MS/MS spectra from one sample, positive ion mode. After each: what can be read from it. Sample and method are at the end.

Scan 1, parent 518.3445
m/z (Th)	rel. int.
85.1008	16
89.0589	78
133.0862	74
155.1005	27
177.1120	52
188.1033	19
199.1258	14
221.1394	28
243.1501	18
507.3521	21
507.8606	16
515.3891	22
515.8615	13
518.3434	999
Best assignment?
By mass alone: 133.0862 C6H13O3+, 89.0589 C4H9O2+, 85.1008 C6H13+. Possible markers: 133.0862 (polyethylene glycol unit), 89.0589 (polyethylene glycol unit). It comes off at 450 s.

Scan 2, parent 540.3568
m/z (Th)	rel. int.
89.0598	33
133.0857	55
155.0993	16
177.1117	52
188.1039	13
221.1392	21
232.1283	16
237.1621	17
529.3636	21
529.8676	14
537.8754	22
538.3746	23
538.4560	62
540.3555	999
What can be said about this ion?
By mass alone: 133.0857 C6H13O3+, 89.0598 C4H9O2+. Possible markers: 133.0857 (polyethylene glycol unit), 89.0598 (polyethylene glycol unit). It comes off at 451 s.

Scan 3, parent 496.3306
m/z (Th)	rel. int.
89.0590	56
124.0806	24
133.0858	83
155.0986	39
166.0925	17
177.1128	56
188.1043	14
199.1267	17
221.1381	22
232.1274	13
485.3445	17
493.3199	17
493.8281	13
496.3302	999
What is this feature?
By mass alone: 133.0858 C6H13O3+, 89.0590 C4H9O2+. Possible markers: 133.0858 (polyethylene glycol unit), 89.0590 (polyethylene glycol unit). It comes off at 451 s.

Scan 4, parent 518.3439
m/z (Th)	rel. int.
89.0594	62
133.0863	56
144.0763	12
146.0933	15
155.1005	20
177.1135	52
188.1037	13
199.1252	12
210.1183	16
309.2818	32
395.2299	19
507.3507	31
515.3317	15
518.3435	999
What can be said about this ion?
By mass alone: 144.0763 C5H10N3O2+, 133.0863 C6H13O3+, 89.0594 C4H9O2+. Possible markers: 133.0863 (polyethylene glycol unit), 89.0594 (polyethylene glycol unit). It comes off at 452 s.

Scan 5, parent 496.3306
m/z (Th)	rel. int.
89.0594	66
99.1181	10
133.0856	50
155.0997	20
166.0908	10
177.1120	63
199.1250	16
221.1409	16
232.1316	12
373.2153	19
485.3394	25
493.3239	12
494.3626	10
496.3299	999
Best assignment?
By mass alone: 133.0856 C6H13O3+, 89.0594 C4H9O2+. Possible markers: 133.0856 (polyethylene glycol unit), 89.0594 (polyethylene glycol unit). It comes off at 452 s.

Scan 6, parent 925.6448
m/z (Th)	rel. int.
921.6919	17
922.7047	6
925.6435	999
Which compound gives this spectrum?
Ion formula probably C46H94NaO16+. This ion alone may not settle the call. It comes off at 452 s.

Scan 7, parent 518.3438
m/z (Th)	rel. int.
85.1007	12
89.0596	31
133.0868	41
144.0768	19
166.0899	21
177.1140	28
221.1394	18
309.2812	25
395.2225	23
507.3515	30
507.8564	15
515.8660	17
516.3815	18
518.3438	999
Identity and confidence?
By mass alone: 89.0596 C4H9O2+, 85.1007 C6H13+. Possible markers: 89.0596 (polyethylene glycol unit). It comes off at 453 s.

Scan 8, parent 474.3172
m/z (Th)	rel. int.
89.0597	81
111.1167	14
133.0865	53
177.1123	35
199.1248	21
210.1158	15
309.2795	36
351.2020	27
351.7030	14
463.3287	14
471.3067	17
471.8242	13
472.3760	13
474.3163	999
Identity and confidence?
By mass alone: 111.1167 C8H15+, 89.0597 C4H9O2+. Possible markers: 89.0597 (polyethylene glycol unit). It comes off at 453 s.

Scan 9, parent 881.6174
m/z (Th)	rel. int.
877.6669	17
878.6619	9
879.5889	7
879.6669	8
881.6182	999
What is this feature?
Ion formula probably C44H90NaO15+. This ion alone may not settle the call. It comes off at 453 s.

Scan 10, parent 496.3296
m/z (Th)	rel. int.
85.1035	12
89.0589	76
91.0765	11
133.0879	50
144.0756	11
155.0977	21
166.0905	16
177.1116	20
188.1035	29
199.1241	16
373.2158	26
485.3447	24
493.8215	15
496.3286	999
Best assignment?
By mass alone: 89.0589 C4H9O2+. Possible markers: 89.0589 (polyethylene glycol unit). It comes off at 454 s.

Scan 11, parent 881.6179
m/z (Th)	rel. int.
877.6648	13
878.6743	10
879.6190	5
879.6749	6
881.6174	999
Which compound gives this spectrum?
Ion formula probably C44H90NaO15+. This ion alone may not settle the call. It comes off at 454 s.

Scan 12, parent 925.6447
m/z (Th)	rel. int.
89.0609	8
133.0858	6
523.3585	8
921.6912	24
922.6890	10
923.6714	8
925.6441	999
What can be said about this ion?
Ion formula probably C46H94NaO16+. This ion alone may not settle the call. It comes off at 454 s.

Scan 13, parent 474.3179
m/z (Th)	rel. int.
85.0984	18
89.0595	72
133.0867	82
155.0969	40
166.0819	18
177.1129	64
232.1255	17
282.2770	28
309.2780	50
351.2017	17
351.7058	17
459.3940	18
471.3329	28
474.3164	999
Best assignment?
By mass alone: 89.0595 C4H9O2+. Possible markers: 89.0595 (polyethylene glycol unit). It comes off at 454 s.

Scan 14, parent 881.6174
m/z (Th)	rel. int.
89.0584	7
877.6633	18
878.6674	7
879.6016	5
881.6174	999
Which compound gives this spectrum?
Ion formula probably C44H90NaO15+. This ion alone may not settle the call. It comes off at 455 s.

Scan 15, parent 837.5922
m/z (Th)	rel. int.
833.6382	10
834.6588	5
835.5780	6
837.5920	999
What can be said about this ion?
The ion is C42H86NaO14+. This ion alone may not settle the call. It comes off at 456 s.

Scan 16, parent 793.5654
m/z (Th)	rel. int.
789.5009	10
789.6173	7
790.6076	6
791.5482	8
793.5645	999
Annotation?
Ion formula probably C40H82NaO13+. This ion alone may not settle the call. It comes off at 456 s.

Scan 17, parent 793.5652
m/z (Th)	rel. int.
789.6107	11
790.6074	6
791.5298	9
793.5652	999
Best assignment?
The ion is C40H82NaO13+. This ion alone may not settle the call. It comes off at 457 s.

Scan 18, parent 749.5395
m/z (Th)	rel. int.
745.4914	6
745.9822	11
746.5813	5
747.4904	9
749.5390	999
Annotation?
Ion formula probably C38H78NaO12+. This ion alone may not settle the call. It comes off at 457 s.

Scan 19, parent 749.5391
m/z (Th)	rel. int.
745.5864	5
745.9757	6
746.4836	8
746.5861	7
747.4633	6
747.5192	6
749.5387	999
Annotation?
Ion formula probably C38H78NaO12+. This ion alone may not settle the call. It comes off at 457 s.

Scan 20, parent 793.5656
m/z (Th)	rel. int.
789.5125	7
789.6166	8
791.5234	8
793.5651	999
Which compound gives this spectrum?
Ion formula probably C40H82NaO13+. This ion alone may not settle the call. It comes off at 458 s.

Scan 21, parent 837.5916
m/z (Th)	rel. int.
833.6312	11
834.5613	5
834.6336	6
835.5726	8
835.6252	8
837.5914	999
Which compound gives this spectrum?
Ion formula probably C42H86NaO14+. This ion alone may not settle the call. It comes off at 458 s.

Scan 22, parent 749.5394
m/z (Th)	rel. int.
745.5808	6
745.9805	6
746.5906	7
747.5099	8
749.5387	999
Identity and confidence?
Ion formula probably C38H78NaO12+. This ion alone may not settle the call. It comes off at 459 s.

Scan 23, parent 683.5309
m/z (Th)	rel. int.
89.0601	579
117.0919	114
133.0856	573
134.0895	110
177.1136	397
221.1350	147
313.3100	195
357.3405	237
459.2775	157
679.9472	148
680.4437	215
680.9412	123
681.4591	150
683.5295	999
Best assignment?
Ion formula probably C36H75O11+. This scan alone may not settle the call. It comes off at 459 s.

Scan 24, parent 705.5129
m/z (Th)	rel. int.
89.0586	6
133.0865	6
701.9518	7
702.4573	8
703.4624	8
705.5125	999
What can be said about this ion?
Ion formula probably C36H74NaO11+. This ion alone may not settle the call. It comes off at 460 s.

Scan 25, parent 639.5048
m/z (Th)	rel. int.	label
89.0598	460
97.0658	87
133.0859	758
177.1121	376
239.1505	76
265.1638	113	C12H25O6+
269.2810	83
283.1774	97
313.3085	165	C20H41O2+
357.3333	141
415.2501	161
635.9223	137
637.4454	168
639.5038	999	C34H71O10+ (precursor)
Identity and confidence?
Ion formula probably C34H71O10+. This scan alone may not settle the call. It comes off at 460 s.
Structure candidates for C34H70O10 [M+H]+, most likely first: CCCCCCCCCCCCCCCCOCCOCCOCCOCCOCCOCCOCCOCCOCCO (0.15); CC(C)(C)OCCCCCCCCCCCCCCOCCOCCOCCOCCOCCOCCOCCOCCO (0.04); not listed (0.81)

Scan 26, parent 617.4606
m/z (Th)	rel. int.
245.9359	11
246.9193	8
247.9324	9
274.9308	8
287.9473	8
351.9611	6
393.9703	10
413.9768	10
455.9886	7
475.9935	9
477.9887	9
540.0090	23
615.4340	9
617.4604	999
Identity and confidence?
Ion formula probably C32H66NaO9+. This ion alone may not settle the call. It comes off at 461 s.

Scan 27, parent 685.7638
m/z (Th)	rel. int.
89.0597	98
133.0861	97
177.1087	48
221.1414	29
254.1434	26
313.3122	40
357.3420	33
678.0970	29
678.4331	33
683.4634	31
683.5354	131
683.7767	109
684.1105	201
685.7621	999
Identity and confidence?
By mass alone: 133.0861 C6H13O3+, 89.0597 C4H9O2+. Possible markers: 133.0861 (polyethylene glycol unit), 89.0597 (polyethylene glycol unit). It comes off at 462 s.

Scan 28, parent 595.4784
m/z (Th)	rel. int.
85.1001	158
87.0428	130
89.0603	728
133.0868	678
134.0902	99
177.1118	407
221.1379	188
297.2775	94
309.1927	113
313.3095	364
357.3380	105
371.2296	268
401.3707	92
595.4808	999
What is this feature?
By mass alone: 89.0603 C4H9O2+. Possible markers: 89.0603 (polyethylene glycol unit). It comes off at 462 s.

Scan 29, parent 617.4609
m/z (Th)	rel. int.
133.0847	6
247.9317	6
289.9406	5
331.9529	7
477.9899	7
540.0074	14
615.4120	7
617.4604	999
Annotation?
Ion formula probably C32H66NaO9+. This ion alone may not settle the call. It comes off at 463 s.
